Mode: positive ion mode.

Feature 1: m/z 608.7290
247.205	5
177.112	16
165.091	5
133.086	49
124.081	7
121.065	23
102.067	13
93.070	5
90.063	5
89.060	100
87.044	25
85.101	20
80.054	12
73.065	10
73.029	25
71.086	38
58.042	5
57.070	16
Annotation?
Small ions: 133.086 C6H13O3+, 121.065 C8H9O+, 89.060 C4H9O2+, 87.044 C4H7O2+, 85.101 C6H13+, 73.065 C4H9O+, 73.029 C3H5O2+, 71.086 C5H11+, 57.070 C4H9+. No formula scored well. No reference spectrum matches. RT 6.5 min.

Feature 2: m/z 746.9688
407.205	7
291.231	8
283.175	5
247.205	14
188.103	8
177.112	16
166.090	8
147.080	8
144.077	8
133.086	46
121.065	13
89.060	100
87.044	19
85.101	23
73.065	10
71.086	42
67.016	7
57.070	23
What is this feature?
Small ions: 144.077 C5H10N3O2+, 133.086 C6H13O3+, 121.065 C8H9O+, 89.060 C4H9O2+, 87.044 C4H7O2+, 85.101 C6H13+, 73.065 C4H9O+, 71.086 C5H11+, 57.070 C4H9+. No formula scored well. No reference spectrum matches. RT 6.6 min.

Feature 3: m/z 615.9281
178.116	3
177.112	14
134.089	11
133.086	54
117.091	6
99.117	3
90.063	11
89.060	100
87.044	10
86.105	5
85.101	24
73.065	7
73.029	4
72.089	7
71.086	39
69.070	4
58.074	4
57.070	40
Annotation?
Small ions: 133.086 C6H13O3+, 117.091 C6H13O2+, 89.060 C4H9O2+, 87.044 C4H7O2+, 85.101 C6H13+, 73.065 C4H9O+, 71.086 C5H11+, 57.070 C4H9+. No formula scored well. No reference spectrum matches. RT 6.9 min.

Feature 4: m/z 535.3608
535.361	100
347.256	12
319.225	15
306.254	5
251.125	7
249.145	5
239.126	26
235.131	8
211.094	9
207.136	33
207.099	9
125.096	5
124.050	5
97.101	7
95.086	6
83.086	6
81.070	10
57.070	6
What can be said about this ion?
Small ions: 125.096 C8H13O+, 97.101 C7H13+, 95.086 C7H11+, 83.086 C6H11+, 81.070 C6H9+, 57.070 C4H9+. Formula candidates: C29H52NaO7+ (96% of fragment height). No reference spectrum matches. RT 7.7 min.

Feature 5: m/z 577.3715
577.369	100	precursor
395.426	7
361.234	20	C20H34NaO4+
343.863	6
307.156	8
279.085	7	C12H16NaO6+
239.125	10	C11H20NaO4+
195.098	6
95.086	11	C7H11+
85.102	6	C6H13+
81.070	13	C6H9+
69.070	8	C5H9+
57.070	8	C4H9+
50.913	5
Best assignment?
Ion formula probably C31H54NaO8+. (p = 0.74). RT 7.8 min.
Possible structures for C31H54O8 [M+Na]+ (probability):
C=CCCCC(CCCC(CCCCCCC(=O)OCC)(C(=O)OC(C)(C)C)C(=O)OC(C)(C)C)OC(C)=O (0.10)
not listed (0.90)

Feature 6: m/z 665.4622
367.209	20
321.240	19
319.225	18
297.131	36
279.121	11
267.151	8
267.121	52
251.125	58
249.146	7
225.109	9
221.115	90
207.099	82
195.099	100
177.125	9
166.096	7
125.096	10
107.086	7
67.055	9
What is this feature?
Small ions: 125.096 C8H13O+, 107.086 C8H11+, 67.055 C5H7+. No formula scored well. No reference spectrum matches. RT 7.9 min.

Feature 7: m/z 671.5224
347.256	100	C20H36NaO3+
303.118	11
286.705	5
284.267	19
283.264	13	C18H35O2+
239.258	5
217.081	10
89.060	5
Which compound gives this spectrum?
A weak lead: FA 18:2;O ethyl ester, C20H36O3, [2M+Na]+. Another ion of the same compound would help confirm this. (p = 0.55). RT 8.2 min.

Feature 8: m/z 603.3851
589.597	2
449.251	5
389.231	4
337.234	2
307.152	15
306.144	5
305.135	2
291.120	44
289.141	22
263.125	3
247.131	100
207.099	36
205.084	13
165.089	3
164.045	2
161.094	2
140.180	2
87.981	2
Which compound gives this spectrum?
Formula candidates: C33H56NaO8+ (90% of fragment height). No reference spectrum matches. RT 8.3 min.

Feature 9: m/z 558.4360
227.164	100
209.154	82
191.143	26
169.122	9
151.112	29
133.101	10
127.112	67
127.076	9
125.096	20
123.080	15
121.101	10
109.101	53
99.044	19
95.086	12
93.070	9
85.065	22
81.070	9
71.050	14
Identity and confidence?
Formula candidates: C31H60NO7+ (97% of fragment height). Under C31H60NO7+: peaks explained: 227.164 C13H23O3+, 209.154 C13H21O2+, 191.143 C13H19O+, 169.122 C10H17O2+, 151.112 C10H15O+, 133.101 C10H13+, 127.112 C8H15O+, 127.076 C7H11O2+, 125.096 C8H13O+, 123.080 C8H11O+, 109.101 C8H13+, 99.044 C5H7O2+, 95.086 C7H11+, 93.070 C7H9+, 85.065 C5H9O+, 81.070 C6H9+, 71.050 C4H7O+. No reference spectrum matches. RT 8.3 min.

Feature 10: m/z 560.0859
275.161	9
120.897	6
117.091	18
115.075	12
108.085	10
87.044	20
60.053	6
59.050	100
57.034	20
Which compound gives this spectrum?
Small ions: 117.091 C6H13O2+, 115.075 C6H11O2+, 87.044 C4H7O2+, 59.050 C3H7O+, 57.034 C3H5O+. No formula scored well. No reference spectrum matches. RT 9.8 min.

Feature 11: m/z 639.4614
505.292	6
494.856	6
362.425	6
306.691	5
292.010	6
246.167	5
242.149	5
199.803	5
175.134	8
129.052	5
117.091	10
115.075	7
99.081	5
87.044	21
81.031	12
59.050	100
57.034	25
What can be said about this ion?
Small ions: 117.091 C6H13O2+, 115.075 C6H11O2+, 87.044 C4H7O2+, 59.050 C3H7O+, 57.034 C3H5O+. No formula scored well. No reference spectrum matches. RT 10.8 min.

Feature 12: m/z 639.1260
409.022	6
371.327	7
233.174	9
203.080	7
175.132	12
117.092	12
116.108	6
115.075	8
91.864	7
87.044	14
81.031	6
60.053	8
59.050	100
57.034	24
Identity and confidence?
Small ions: 115.075 C6H11O2+, 87.044 C4H7O2+, 59.050 C3H7O+, 57.034 C3H5O+. No formula scored well. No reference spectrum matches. RT 10.8 min.

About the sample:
Source given for the study: environmental samples
Acquired on: Q Exactive
Run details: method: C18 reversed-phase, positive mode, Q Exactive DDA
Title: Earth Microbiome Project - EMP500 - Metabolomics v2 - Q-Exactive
